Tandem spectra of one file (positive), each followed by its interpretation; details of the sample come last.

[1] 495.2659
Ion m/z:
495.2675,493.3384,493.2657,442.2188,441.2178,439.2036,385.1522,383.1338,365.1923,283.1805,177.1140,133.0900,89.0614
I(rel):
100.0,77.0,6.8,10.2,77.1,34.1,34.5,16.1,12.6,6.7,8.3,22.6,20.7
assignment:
precursor,-,-,-,C26H34O4P+ loss of C4H6,C26H32O4P+ loss of C4H8,C22H26O4P+,-,C27H25O+,-,-,-,-
Interpretation: C30H40O4P+; most likely C30H39O4P as [M+H]+. No structure assigned. This scan alone may not settle the call. Observed at 484 s.
Possible structures for C30H39O4P [M+H]+ (probability): 0.33 tris(4-tert-butylphenyl) phosphate, CC(C)(C)c1ccc(OP(=O)(Oc2ccc(C(C)(C)C)cc2)Oc2ccc(C(C)(C)C)cc2)cc1 | 0.10 tris[4-(2-methylpropyl)phenyl] phosphate, CC(C)Cc1ccc(OP(=O)(Oc2ccc(CC(C)C)cc2)Oc2ccc(CC(C)C)cc2)cc1 | 0.57 something else

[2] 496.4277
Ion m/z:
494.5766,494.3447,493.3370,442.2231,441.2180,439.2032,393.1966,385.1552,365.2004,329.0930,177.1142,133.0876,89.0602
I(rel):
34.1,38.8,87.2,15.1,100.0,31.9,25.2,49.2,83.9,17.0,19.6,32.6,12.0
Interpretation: Tentative composition C26H58NO7+. This spectrum alone may not be enough to confirm it. Some main peaks are unassigned, so the spectrum may be mixed. Observed at 485 s.

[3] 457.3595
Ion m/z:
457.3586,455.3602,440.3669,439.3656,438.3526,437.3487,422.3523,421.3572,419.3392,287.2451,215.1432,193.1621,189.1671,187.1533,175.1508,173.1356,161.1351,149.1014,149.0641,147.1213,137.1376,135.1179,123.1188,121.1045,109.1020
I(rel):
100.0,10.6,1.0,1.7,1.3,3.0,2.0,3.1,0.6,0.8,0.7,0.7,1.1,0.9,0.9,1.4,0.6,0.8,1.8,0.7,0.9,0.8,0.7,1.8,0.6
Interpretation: Precursor loses HF to 437.3487. By mass alone: 135.1179 C10H15+, 109.1020 C8H13+. Observed at 488 s.

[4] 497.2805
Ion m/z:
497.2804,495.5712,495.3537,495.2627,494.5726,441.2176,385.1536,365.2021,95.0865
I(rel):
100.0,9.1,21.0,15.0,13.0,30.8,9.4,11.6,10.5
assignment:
precursor,-,-,-,-,C24H35NaO4P+ loss of C4H8,C20H27NaO4P+,-,C7H11+
Interpretation: [M+Na]+ of C28H43O4P; best candidate, uncertain: bis(2,4-ditert-butylphenyl) hydrogen phosphate, CC(C)(C)c1ccc(OP(=O)(O)Oc2ccc(C(C)(C)C)cc2C(C)(C)C)c(C(C)(C)C)c1. Class: Organic phosphoric acids and derivatives. This ion alone may not settle the call. Observed at 491 s.

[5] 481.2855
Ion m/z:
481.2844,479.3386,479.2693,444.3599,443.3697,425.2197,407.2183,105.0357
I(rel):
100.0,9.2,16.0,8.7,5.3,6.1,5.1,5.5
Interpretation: Tentative composition C32H37N2O2+. This scan alone may not settle the call. Observed at 494 s.

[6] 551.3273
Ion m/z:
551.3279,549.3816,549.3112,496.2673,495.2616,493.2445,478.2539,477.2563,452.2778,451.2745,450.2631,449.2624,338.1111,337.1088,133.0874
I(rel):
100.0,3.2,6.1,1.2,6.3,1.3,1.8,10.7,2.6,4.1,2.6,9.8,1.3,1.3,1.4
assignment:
precursor,-,-,-,C29H36FN2O4+ loss of C4H8,C29H34FN2O4+ loss of C4H10,-,C29H34FN2O3+ loss of C4H10O,-,-,-,-,-,-,-
Interpretation: Tentative composition C33H44FN2O4+. This scan alone may not settle the call. Observed at 505 s.
Possible structures for C33H43FN2O4 [M+H]+ (probability): 0.27 Cc1nc2c(cc(C3CCC(C)(C)CC3)n2C)c(-c2cc(F)c3c(c2C)CCCO3)c1C(OC(C)(C)C)C(=O)O | 0.73 something else

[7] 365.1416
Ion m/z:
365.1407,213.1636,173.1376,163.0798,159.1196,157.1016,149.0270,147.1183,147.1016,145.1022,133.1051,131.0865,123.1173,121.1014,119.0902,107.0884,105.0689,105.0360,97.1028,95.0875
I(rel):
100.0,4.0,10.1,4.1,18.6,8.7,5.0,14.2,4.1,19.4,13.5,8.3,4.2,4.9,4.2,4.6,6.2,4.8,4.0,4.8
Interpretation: Ranked ion formulas (unconfirmed): C19H25O5S+ 0.51. Assuming C19H25O5S+: main product ions: 213.1636 C16H21+, 163.0798 C7H15O2S+, 159.1196 C9H19S+, 157.1016 C12H13+, 149.0270 C5H9O3S+, 147.1016 C7H15O3+, 145.1022 C11H13+, 133.1051 C7H17S+, 131.0865 C10H11+, 123.1173 C9H15+, 121.1014 C9H13+, 119.0902 C6H15S+, 105.0689 C8H9+, 105.0360 C4H9OS+, 97.1028 C7H13+. Observed at 523 s.

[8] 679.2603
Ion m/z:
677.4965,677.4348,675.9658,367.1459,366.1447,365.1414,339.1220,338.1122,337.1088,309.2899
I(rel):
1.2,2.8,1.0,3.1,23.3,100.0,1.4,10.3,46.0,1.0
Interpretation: Ranked ion formulas (unconfirmed): C33H43O15+ 0.44. Observed at 529 s.

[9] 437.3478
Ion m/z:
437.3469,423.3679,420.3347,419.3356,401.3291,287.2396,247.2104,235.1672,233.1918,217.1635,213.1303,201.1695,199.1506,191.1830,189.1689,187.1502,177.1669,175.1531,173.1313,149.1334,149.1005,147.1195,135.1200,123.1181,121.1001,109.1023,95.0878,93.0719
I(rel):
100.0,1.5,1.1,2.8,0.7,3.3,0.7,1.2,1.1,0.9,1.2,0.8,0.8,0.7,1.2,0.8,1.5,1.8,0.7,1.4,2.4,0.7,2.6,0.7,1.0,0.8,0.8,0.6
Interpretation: Precursor loses H2O to 419.3356, 2 H2O to 401.3291. By mass alone: 149.1334 C11H17+, 123.1181 C9H15+, 109.1023 C8H13+. Observed at 533 s.

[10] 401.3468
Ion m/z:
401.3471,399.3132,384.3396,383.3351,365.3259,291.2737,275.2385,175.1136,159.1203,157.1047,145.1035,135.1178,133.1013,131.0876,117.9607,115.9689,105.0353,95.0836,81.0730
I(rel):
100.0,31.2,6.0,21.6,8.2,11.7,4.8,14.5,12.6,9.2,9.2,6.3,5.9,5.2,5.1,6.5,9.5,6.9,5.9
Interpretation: Precursor loses H2O to 383.3351, 2 H2O to 365.3259. By mass alone: 135.1178 C10H15+. Observed at 535 s.

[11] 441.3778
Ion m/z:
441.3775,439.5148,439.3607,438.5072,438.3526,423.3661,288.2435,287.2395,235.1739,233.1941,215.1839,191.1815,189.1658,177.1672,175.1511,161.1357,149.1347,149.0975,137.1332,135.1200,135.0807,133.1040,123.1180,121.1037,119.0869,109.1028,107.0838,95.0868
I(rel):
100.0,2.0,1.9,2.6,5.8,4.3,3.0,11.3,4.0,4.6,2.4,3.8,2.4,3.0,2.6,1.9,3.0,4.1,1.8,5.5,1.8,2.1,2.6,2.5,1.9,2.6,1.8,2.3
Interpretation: Tentative composition C30H49O2+. This scan alone may not settle the call. Observed at 536 s.

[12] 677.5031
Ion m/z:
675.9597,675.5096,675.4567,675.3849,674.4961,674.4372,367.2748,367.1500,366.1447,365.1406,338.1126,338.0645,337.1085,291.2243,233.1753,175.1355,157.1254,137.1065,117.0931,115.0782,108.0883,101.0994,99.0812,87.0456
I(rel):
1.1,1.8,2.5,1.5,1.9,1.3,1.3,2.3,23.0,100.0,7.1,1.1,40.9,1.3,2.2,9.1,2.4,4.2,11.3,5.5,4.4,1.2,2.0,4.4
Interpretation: Tentative composition C37H70N2NaO7+. This scan alone may not settle the call. Observed at 540 s.

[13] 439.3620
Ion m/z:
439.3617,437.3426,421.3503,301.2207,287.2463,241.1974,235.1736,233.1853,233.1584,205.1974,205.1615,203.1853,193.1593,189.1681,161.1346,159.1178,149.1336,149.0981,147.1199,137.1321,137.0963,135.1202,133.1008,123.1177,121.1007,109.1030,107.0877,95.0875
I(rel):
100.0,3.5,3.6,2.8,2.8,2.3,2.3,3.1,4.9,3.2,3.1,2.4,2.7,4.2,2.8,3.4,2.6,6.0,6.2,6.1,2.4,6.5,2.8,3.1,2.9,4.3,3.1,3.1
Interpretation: Tentative composition C30H47O2+. Observed at 544 s.

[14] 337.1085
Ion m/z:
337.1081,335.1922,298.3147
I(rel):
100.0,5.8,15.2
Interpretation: Tentative composition C18H18NaO5+. This scan alone may not settle the call. Observed at 547 s.

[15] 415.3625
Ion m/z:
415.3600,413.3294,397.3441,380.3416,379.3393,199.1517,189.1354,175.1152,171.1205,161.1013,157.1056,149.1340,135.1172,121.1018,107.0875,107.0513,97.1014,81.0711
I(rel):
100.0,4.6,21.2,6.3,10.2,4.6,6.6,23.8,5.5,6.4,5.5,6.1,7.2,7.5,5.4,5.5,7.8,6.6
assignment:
precursor,-,C28H45O+ loss of H2O,-,C28H43+ loss of 2 H2O,-,-,-,-,-,-,C11H17+,C10H15+,C9H13+,-,-,C7H13+,C6H9+
Interpretation: C28H47O2+; most likely C28H46O2 as [M+H]+. No structure assigned. This scan alone may not settle the call. Observed at 548 s.
Possible structures for C28H46O2 [M+H]+ (probability): 0.16 CC(C)C(C)CCC(C)C1CCC2C3C(C=O)=C4CC(O)CCC4(C)C3CCC12C | 0.09 CCC(CCCC1CCC2C3C(=O)C=C4CC(O)CCC4(C)C3CCC12C)C(C)C | 0.07 CC(CCCC(C)(C)C)C1CCC2C3C(=O)C=C4CC(O)CCC4(C)C3CCC12C | 0.06 7-Ketocampesterol, CC(C)C(C)CCC(C)C1CCC2C3C(=O)C=C4CC(O)CCC4(C)C3CCC12C | 0.04 C=C1C(O)CC(=CC=C2CCCC3(C)C2CCC3C(C)CCCC(C)(C)C)CC1O | 0.58 something else

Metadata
Sample origin: Homo sapiens
MS platform: maXis
Study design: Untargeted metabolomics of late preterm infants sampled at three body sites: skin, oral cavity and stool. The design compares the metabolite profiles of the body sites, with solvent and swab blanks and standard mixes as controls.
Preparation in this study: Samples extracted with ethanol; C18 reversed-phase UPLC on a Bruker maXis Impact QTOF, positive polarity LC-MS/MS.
This injection: method: C18 RP-UPLC maXis Impact positive mode; clinical group: healthy late preterm infant; material: skin swab
MassIVE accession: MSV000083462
